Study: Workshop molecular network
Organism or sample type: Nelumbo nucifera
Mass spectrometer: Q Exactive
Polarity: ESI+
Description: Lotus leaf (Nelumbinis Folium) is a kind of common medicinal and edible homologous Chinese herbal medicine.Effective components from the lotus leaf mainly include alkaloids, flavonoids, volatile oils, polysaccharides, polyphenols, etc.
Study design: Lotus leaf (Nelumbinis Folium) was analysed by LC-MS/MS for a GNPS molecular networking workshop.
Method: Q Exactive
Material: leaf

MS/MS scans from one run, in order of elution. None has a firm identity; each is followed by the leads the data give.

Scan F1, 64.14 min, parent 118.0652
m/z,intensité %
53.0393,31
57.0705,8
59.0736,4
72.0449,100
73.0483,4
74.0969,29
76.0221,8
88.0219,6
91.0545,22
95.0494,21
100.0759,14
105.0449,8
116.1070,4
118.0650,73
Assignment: The ion is C8H8N+.

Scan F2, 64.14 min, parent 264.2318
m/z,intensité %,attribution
119.0604,18,
146.0709,17,
195.0914,15,
219.1738,100,C15H23O+ (C2H7N lost)
220.1773,19,
225.0423,6,
264.2313,5,precursor
Assignment: Ion formula probably C17H30NO+. Likely class: Benzene and substituted derivatives.

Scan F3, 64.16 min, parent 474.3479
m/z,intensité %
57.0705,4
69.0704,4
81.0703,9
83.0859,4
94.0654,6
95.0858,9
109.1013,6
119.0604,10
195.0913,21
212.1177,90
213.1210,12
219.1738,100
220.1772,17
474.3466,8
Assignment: Fragments with one fitting formula: 119.0604 C7H7N2+, 109.1013 C8H13+, 95.0858 C7H11+, 94.0654 C6H8N+, 81.0703 C6H9+.

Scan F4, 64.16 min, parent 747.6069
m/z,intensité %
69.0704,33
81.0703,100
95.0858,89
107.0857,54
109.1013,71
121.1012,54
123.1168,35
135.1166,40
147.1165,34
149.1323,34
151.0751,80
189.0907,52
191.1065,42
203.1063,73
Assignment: Ranked ion formulas (unconfirmed): C53H79O2+, score 0.73. The first would be C53H78O2 as [M+H]+. Under C53H79O2+: peaks explained: 203.1063 C13H15O2+, 191.1065 C12H15O2+, 189.0907 C12H13O2+, 151.0751 C9H11O2+, 149.1323 C11H17+, 147.1165 C11H15+, 135.1166 C10H15+, 123.1168 C9H15+, 121.1012 C9H13+, 109.1013 C8H13+, 107.0857 C8H11+, 95.0858 C7H11+, 81.0703 C6H9+, 69.0704 C5H9+.

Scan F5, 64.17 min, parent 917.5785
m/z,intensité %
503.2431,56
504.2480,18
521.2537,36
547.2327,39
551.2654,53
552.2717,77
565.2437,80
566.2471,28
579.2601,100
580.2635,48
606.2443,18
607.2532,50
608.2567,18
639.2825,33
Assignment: Unassigned.

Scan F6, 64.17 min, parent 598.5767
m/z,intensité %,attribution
74.0605,67,C3H8NO+
81.0703,18,C6H9+
89.0600,20,
95.0858,18,C7H11+
100.0760,18,C5H10NO+
109.1013,15,C8H13+
118.0862,13,C5H12NO2+
283.2625,14,
342.3362,16,C21H44NO2+
356.3152,84,C21H42NO3+
357.3188,20,
360.3463,100,
361.3495,25,
580.5655,21,C37H74NO3+ (H2O lost)
Assignment: C37H76NO4+; most likely C37H75NO4 as [M+H]+. No structure assigned. Likely class: Fatty Acyls.
Possible structures for C37H75NO4 [M+H]+ (probability): CCCCCCCCCCCCCCCCOCC(O)CN(CCO)C(=O)CCCCCCCCCCCCCCC (0.50); other (0.50)

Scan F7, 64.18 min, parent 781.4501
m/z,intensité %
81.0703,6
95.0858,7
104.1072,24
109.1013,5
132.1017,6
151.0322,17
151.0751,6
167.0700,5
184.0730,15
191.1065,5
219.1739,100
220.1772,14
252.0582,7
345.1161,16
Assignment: Fragments with one fitting formula: 132.1017 C6H14NO2+, 109.1013 C8H13+, 104.1072 C5H14NO+, 95.0858 C7H11+, 81.0703 C6H9+. Possible markers: 104.1072 (choline).

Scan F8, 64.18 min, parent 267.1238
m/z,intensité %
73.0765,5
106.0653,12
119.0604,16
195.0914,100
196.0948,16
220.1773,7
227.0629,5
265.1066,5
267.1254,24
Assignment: Ranked ion formulas (unconfirmed): C15H15N4O+, score 0.90. The first would be C15H14N4O as [M+H]+. Under C15H15N4O+: fragments: 195.0914 C13H11N2+, 119.0604 C7H7N2+, 106.0653 C7H8N+, 73.0765 C3H9N2+.

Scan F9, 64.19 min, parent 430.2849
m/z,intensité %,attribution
212.1178,63,C13H14N3+
213.1211,9,
219.1738,100,C15H23O+
220.1772,16,
430.2843,4,precursor
Assignment: Ion formula probably C28H36N3O+.
Possible structures for C28H35N3O [M+H]+ (probability): CC(C)(C)c1cc(CNC(=Nc2ccccc2)Nc2ccccc2)cc(C(C)(C)C)c1O (in silico) (0.13); other (0.87)

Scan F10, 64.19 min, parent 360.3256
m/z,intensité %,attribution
94.0654,80,C6H8N+
95.0687,5,
360.3251,100,precursor
Assignment: C24H42NO+; most likely C24H41NO as [M+H]+. No structure assigned.
Possible structures for C24H41NO [M+H]+ (probability): N-phenyloctadecanamide, CCCCCCCCCCCCCCCCCC(=O)Nc1ccccc1 (0.18); other (0.82)

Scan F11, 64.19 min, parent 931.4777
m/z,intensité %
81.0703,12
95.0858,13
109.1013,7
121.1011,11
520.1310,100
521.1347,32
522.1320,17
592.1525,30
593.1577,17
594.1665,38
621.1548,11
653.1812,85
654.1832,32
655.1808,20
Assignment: Fragments with one fitting formula: 121.1011 C9H13+, 109.1013 C8H13+, 95.0858 C7H11+, 81.0703 C6H9+.

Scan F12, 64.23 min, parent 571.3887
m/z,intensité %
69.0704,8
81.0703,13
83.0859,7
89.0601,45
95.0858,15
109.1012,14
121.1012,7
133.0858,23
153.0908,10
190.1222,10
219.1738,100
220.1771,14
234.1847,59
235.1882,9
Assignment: Fragments with one fitting formula: 133.0858 C6H13O3+, 121.1012 C9H13+, 109.1012 C8H13+, 95.0858 C7H11+, 89.0601 C4H9O2+, 83.0859 C6H11+, 81.0703 C6H9+, 69.0704 C5H9+. Possible markers: 133.0858 (polyethylene glycol unit), 89.0601 (polyethylene glycol unit).

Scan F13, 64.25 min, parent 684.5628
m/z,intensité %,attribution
57.0706,30,C4H9+
67.0549,10,C5H7+
69.0705,9,C5H9+
71.0861,29,C5H11+
73.0654,8,C4H9O+
81.0702,11,C6H9+
83.0860,10,C6H11+
85.1016,20,C6H13+
87.0444,7,C4H7O2+
89.0601,100,
95.0859,14,C7H11+
97.1014,11,C7H13+
109.1013,10,C8H13+
133.0858,36,
Assignment: [M+NH4]+ of C36H74O10; a weak lead is CCCCCCCCCCCCCCCCCCOCCOCCOCCOCCOCCOCCOCCOCCOCCO or something close to it. Likely class: Organooxygen compounds.
Possible structures for C36H74O10 [M+NH4]+ (probability): CCCCCCCCCCCCCCCCCCOCCOCCOCCOCCOCCOCCOCCOCCOCCO (0.60); other (0.40)

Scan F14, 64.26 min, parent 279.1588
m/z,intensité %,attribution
57.0706,11,C4H9+
67.0548,4,C5H7+
69.0704,5,C5H9+
81.0704,7,C6H9+
83.0860,4,C6H11+
95.0858,7,C7H11+
109.1014,6,C8H13+
149.0231,55,C8H5O3+
150.0263,6,
219.1739,100,
220.1774,18,
Assignment: [M+H]+ of C16H22O4; a weak lead is Diisobutyl phthalate, CC(C)COC(=O)c1ccccc1C(=O)OCC(C)C or something close to it. Likely class: Benzene and substituted derivatives.
Possible structures for C16H22O4 [M+H]+ (probability): Dibutyl phthalate, CCCCOC(=O)c1ccccc1C(=O)OCCCC (0.30); Diisobutyl phthalate, CC(C)COC(=O)c1ccccc1C(=O)OCC(C)C (0.09); Di-tert-butyl phthalate, CC(C)(C)OC(=O)c1ccccc1C(=O)OC(C)(C)C (0.06); other (0.55)

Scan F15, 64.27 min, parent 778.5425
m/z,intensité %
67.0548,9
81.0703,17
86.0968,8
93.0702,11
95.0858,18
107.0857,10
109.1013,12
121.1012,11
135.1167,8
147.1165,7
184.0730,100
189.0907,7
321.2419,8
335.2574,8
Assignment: Fragments with one fitting formula: 147.1165 C11H15+, 135.1167 C10H15+, 121.1012 C9H13+, 109.1013 C8H13+, 107.0857 C8H11+, 95.0858 C7H11+, 93.0702 C7H9+, 86.0968 C5H12N+, 81.0703 C6H9+.

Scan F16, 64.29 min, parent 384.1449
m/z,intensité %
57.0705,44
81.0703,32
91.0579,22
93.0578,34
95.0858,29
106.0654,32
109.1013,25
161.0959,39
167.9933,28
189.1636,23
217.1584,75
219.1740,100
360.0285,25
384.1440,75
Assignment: Fragments with one fitting formula: 161.0959 C11H13O+, 109.1013 C8H13+, 106.0654 C7H8N+, 95.0858 C7H11+, 81.0703 C6H9+.

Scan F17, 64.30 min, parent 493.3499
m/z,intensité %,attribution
57.0706,100,C4H9+
67.0548,24,C5H7+
69.0705,20,C5H9+
71.0861,18,C5H11+
81.0703,38,C6H9+
83.0859,20,C6H11+
95.0858,43,C7H11+
99.1172,15,C7H15+
109.1012,36,C8H13+
121.1012,16,C9H13+
123.1168,16,C9H15+
199.9653,18,
212.1178,21,
327.2523,46,
Assignment: Ion formula probably C27H50NaO6+. This ion alone may not settle the call.

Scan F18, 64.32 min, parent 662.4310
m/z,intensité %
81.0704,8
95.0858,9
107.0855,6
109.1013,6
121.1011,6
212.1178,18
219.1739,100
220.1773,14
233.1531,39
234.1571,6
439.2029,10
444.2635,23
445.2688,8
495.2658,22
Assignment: Fragments with one fitting formula: 121.1011 C9H13+, 109.1013 C8H13+, 107.0855 C8H11+, 95.0858 C7H11+, 81.0704 C6H9+.

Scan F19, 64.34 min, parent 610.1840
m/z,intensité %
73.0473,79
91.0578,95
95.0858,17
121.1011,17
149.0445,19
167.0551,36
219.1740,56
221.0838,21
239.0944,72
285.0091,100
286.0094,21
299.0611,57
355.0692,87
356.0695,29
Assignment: Reads as siloxane background ion.

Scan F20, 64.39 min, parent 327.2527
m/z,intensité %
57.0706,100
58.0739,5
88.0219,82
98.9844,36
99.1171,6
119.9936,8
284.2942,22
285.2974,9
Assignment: Ion formula probably C19H35O4+. Some main peaks are unassigned, so the spectrum may be mixed.

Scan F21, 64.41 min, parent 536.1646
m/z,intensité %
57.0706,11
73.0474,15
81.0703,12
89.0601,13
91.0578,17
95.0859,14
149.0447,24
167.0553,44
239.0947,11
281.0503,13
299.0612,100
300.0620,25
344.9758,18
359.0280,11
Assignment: Fragments with one fitting formula: 149.0447 C5H9O5+, 95.0859 C7H11+, 89.0601 C4H9O2+, 81.0703 C6H9+.

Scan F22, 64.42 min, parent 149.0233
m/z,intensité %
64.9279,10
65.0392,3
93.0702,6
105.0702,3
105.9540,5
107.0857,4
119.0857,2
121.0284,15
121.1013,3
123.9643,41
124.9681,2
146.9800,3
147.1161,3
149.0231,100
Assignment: Ion formula probably C8H5O3+.

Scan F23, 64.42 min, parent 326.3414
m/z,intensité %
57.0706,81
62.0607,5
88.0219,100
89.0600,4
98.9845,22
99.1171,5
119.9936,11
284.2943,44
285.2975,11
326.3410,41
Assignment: Ion formula probably C21H44NO+. This spectrum alone may not be enough to confirm it.

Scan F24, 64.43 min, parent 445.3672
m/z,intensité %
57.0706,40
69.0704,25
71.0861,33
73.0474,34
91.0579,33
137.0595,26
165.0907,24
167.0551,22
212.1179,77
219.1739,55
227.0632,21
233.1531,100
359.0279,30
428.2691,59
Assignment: Fragments with one fitting formula: 69.0704 C5H9+.

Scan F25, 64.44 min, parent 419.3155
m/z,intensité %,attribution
57.0706,58,C4H9+
69.0704,5,C5H9+
71.0861,100,C5H11+
72.0894,6,
81.0704,7,C6H9+
85.1016,54,C6H13+
89.0601,6,
95.0859,7,C7H11+
109.1013,6,C8H13+
149.0231,96,C8H5O3+
150.0264,9,
163.1114,5,C11H15O+
Assignment: C26H43O4+; most likely C26H42O4 as [M+H]+. No structure assigned. Likely class: Benzene and substituted derivatives.
Possible structures for C26H42O4 [M+H]+ (probability): Diisononyl phthalate, CC(C)CCCCCCOC(=O)c1ccccc1C(=O)OCCCCCCC(C)C (0.30); Bis(3,5,5-trimethylhexyl) phthalate, CC(CCOC(=O)c1ccccc1C(=O)OCCC(C)CC(C)(C)C)CC(C)(C)C (0.05); bis(2,4-dimethylheptyl) benzene-1,2-dicarboxylate, CCCC(C)CC(C)COC(=O)c1ccccc1C(=O)OCC(C)CC(C)CCC (0.03); other (0.62)

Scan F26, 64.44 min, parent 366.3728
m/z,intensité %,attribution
57.0706,8,C4H9+
71.0862,5,C5H11+
81.0704,6,C6H9+
83.0860,7,C6H11+
95.0859,6,C7H11+
109.1013,5,C8H13+
199.9655,18,
212.1179,11,
284.2943,53,C18H38NO+ (C6H10 lost)
285.2977,11,
326.3412,100,C21H44NO+ (C3H4 lost)
327.3447,14,
344.9756,8,
366.3724,38,precursor
Assignment: Ion formula probably C24H48NO+.

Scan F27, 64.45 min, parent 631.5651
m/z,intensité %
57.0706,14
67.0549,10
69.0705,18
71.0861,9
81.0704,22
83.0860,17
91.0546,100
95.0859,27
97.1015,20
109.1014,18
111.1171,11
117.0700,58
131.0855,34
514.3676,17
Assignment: Ranked ion formulas (unconfirmed): C41H75O4+, score 0.73. The first would be C41H74O4 as [M+H]+. Under C41H75O4+: assigned ions: 131.0855 C10H11+, 117.0700 C9H9+, 111.1171 C8H15+, 109.1014 C8H13+, 97.1015 C7H13+, 95.0859 C7H11+, 91.0546 C7H7+, 83.0860 C6H11+, 81.0704 C6H9+, 71.0861 C5H11+, 69.0705 C5H9+, 67.0549 C5H7+, 57.0706 C4H9+.

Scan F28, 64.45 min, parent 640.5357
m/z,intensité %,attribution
57.0706,30,C4H9+
69.0705,8,C5H9+
71.0861,27,C5H11+
73.0654,8,C4H9O+
81.0703,11,C6H9+
83.0860,9,C6H11+
85.1016,21,C6H13+
88.0219,13,
89.0601,100,
95.0858,13,C7H11+
97.1014,9,C7H13+
109.1014,12,C8H13+
133.0858,36,
355.0697,7,
Assignment: [M+NH4]+ of C34H70O9; a weak lead is CCCCCCCCCCCCCCCCCCOCCOCCOCCOCCOCCOCCOCCOCCO or something close to it. Likely class: Organooxygen compounds.
Possible structures for C34H70O9 [M+NH4]+ (probability): CCCCCCCCCCCCCCCCCCOCCOCCOCCOCCOCCOCCOCCOCCO (0.59); other (0.41)

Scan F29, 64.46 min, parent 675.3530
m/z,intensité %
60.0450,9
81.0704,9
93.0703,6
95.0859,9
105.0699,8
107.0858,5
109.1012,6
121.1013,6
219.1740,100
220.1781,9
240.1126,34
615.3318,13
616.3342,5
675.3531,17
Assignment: Precursor loses C2H4O2 to 615.3318. Fragments with one fitting formula: 121.1013 C9H13+, 109.1012 C8H13+, 107.0858 C8H11+, 105.0699 C8H9+, 95.0859 C7H11+, 93.0703 C7H9+, 81.0704 C6H9+.
